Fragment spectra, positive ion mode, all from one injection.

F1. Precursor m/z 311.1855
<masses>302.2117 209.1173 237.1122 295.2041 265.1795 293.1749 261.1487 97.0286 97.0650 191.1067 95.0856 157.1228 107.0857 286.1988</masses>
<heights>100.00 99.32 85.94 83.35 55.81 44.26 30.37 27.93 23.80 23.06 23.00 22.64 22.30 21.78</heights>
<label>"" "C12H17O3+" "C13H17O4+ (C4H10O lost)" "" "C16H25O3+ (CH2O2 lost)" "C17H25O4+ (H2O lost)" "C16H21O3+ (CH6O2 lost)" "C5H5O2+" "C6H9O+" "C12H15O2+" "C7H11+" "C9H17O2+" "C8H11+" ""</label>
-> Ion formula probably C17H27O5+. (p = 0.72). RT 505 s.

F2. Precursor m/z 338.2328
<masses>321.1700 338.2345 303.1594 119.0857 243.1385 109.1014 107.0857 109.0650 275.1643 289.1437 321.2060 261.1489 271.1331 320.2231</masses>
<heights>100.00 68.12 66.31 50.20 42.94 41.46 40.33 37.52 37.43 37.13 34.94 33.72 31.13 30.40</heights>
<label>"" "precursor" "" "C9H11+" "C16H19O2+ (C3H13NO2 lost)" "C8H13+" "C8H11+" "C7H9O+" "C17H23O3+ (C2H9NO lost)" "" "C19H29O4+ (NH3 lost)" "C16H21O3+ (C3H11NO lost)" "" "C19H30NO3+ (H2O lost)"</label>
-> Composition C19H32NO4+; not identified further. (p = 0.99). RT 506 s.

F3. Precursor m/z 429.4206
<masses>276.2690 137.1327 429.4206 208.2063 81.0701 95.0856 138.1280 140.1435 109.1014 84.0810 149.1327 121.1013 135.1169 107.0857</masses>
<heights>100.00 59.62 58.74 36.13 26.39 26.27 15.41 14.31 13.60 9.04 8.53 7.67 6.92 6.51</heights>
<label>"C19H34N+" "C10H17+" "precursor" "C14H26N+" "C6H9+" "C7H11+" "C9H16N+" "C9H18N+" "C8H13+" "C5H10N+" "C11H17+" "C9H13+" "C10H15+" "C8H11+"</label>
-> Tentatively CC(C)=CCNCCCCN(CC=C(C)C)CC1C(C)=CCC2C(C)(C)CCCC12C or a related isomer (C29H52N2, [M+H]+). (p = 0.51). RT 506 s.
Possible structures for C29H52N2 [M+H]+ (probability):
- 19% CC(C)=CCNCCCCN(CC=C(C)C)CC1C(C)=CCC2C(C)(C)CCCC12C
- 10% CC(C)=CCCC(C)=CCCC(C)=CCNCCCCNCC=C(C)CCC=C(C)C (in silico)
- 71% other

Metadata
Source given for the study: Ocean Environmental Samples
Acquired on: Q Exactive
This injection: method: Q Exactive LC-MS
Project: 220420 PlumesBlooms EnvMetabOrbi
Tags: Ocean
